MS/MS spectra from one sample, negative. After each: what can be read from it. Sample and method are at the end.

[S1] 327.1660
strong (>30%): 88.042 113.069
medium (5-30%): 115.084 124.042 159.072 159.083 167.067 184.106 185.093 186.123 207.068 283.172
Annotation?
Tentative composition C14H23N4O5-. A better scan would help confirm this. Retention 6.0 min.

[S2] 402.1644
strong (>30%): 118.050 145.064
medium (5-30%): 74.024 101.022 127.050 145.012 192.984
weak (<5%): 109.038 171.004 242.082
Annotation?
Fragments with one fitting formula: 118.050 C4H8NO3-, 74.024 C2H4NO2-. Retention 6.2 min.

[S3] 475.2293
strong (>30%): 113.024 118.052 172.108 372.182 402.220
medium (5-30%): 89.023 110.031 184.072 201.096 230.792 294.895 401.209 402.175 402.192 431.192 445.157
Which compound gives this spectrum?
Fragments with one fitting formula: 113.024 C5H5O3-, 89.023 C3H5O3-. Retention 6.1 min.

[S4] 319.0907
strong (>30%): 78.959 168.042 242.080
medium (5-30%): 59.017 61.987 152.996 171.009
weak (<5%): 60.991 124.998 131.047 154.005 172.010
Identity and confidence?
Formula candidates: C8H20N2O9P- (score 0.16, explains 88%). Retention 6.2 min.

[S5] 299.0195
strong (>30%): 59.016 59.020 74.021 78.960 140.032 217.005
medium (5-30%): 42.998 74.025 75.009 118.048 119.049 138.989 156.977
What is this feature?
Fragments with one fitting formula: 75.009 C2H3O3-, 74.025 C2H4NO2-. The spectrum may be mixed. Retention 6.0 min.

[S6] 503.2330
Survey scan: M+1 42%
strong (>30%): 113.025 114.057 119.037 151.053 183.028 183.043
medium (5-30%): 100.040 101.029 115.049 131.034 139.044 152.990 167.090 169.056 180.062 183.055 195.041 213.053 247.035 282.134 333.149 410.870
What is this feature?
Fragments with one fitting formula: 115.049 C4H7N2O2-, 114.057 C5H8NO2-, 113.025 C5H5O3-. Retention 6.2 min.

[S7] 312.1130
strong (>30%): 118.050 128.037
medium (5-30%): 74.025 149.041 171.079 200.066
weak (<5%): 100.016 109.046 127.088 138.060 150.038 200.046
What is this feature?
Fragments with one fitting formula: 118.050 C4H8NO3-, 74.025 C2H4NO2-. Retention 6.0 min.

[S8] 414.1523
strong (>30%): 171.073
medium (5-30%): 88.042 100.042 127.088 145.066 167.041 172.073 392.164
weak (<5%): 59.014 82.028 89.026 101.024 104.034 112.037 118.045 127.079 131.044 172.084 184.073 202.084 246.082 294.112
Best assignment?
C15H25N3NaO9-; most likely C15H27N3O9 as [M+Na-2H]-. No structure assigned. Another ion of the same compound would help confirm this. The spectrum may be mixed. Retention 6.1 min.
Assigned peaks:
127.088 = C6H11N2O-
145.066 = C10H9O-
171.073 = C5H12N2NaO3-

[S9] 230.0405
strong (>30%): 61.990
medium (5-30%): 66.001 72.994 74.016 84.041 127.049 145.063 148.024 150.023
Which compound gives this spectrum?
Formula candidates: C7H8N3O6- (score 0.25, explains 57%). Fragments with one fitting formula: 72.994 C2HO3-. Retention 6.0 min.

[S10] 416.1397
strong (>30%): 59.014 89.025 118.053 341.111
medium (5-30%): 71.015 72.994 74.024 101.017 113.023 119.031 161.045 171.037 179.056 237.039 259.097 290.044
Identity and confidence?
C14H26NO13-; most likely C14H27NO13 as [M-H]-. No structure assigned. Retention 5.9 min.

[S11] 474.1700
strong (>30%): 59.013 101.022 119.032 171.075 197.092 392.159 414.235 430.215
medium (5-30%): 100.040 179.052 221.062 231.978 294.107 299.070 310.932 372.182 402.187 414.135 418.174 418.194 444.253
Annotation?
Fragments with one fitting formula: 59.013 C2H3O2-. The spectrum may be mixed. Retention 6.1 min.

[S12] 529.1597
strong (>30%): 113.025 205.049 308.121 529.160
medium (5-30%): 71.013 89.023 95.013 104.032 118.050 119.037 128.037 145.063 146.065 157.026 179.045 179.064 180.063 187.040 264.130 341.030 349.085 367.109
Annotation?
Precursor loses C6H10O5 to 367.109. Fragments with one fitting formula: 118.050 C4H8NO3-, 113.025 C5H5O3-, 89.023 C3H5O3-, 71.013 C3H3O2-. The spectrum may be mixed. Retention 6.1 min.

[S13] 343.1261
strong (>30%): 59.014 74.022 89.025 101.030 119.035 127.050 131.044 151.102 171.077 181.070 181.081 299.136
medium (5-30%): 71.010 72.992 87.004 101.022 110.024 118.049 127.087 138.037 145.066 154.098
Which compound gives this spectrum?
Tentative composition C12H23O11-. Some main peaks are unassigned, so the spectrum may be mixed. The spectrum may be mixed. Retention 6.2 min.

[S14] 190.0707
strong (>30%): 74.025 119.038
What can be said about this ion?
Tentative composition C7H12NO5-. A better scan would help confirm this. The spectrum may be mixed. Retention 6.0 min.
Assigned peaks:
74.025 = C2H4NO2-

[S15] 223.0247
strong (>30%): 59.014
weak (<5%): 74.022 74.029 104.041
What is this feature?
Tentative composition C10H7O6-. Retention 6.1 min.
Candidates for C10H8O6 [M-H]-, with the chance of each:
3-acetyloxyphthalic acid, CC(=O)Oc1cccc(C(=O)O)c1C(=O)O 0.08
5-acetyloxybenzene-1,3-dicarboxylic acid, CC(=O)Oc1cc(C(=O)O)cc(C(=O)O)c1 0.04
other 0.88
Assigned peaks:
59.014 = C2H3O2-

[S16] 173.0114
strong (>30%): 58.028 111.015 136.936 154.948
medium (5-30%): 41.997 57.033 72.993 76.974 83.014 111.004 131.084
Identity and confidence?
Fragments with one fitting formula: 83.014 C4H3O2-. The spectrum may be mixed. Retention 6.1 min.

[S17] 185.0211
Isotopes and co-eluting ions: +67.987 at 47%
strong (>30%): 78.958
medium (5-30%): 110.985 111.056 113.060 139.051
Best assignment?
Tentative composition C4H10O6P-. A better scan would help confirm this. Retention 6.2 min.
Assigned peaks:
78.958 = O3P-
110.985 = CH4O4P- loss of C3H6O2

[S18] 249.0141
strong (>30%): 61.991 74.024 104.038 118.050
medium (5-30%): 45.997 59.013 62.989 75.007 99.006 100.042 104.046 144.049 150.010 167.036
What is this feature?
Fragments with one fitting formula: 74.024 C2H4NO2-, 59.013 C2H3O2-. Retention 6.1 min.

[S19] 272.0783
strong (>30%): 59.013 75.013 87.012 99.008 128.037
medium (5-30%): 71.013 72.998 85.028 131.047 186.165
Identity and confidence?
Tentative composition C11H14NO7-. Another ion of the same compound would help confirm this. Retention 6.0 min.

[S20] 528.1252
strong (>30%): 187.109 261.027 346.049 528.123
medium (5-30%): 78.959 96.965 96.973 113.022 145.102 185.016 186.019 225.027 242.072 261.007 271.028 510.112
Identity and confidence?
Precursor loses H2O to 510.112. Fragments with one fitting formula: 145.102 C11H13-. Retention 6.2 min.

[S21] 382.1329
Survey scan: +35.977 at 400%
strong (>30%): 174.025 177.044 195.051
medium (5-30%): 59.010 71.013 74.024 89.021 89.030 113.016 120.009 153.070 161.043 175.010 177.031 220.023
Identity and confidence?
Tentatively Gal.beta.1-4GlcNAc, CC(=O)NC1C(O)OC(CO)C(OC2OC(CO)C(O)C(O)C2O)C1O or a related isomer (C14H25NO11, [M-H]-). A better scan would help confirm this. Retention 6.0 min.
Candidates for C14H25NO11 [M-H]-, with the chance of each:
Gal.beta.1-4GlcNAc, CC(=O)NC1C(O)OC(CO)C(OC2OC(CO)C(O)C(O)C2O)C1O 0.33
Glycan Lacto-N-biose, CC(=O)NC1C(O)OC(CO)C(O)C1OC1OC(CO)C(O)C(O)C1O 0.06
other 0.61
Assigned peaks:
71.013 = C3H3O2-
74.024 = C2H4NO2-
153.070 = C12H9-
174.025 = C2H8NO8-
175.010 = C2H7O9-
195.051 = C6H11O7-

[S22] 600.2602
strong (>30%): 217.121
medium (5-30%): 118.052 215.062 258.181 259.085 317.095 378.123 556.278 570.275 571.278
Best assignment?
Formula candidates: C28H43NO11P- (score 0.20, explains 84%); C28H42NO13- (score 0.13, explains 84%). The spectrum may be mixed. Retention 5.9 min.

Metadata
Organism: Homo sapiens
MS platform: ABI Sciex 6600 TripleTOF
Sample: material: Cultured cells; genotype: circLARP2 knockout; strain: PLC/PRF/5 (PLC) hepatocellular carcinoma cell line; chromatography: HILIC; ACQUITY UPLC BEH Amide (100 x 2.1mm,1.7um)
Project: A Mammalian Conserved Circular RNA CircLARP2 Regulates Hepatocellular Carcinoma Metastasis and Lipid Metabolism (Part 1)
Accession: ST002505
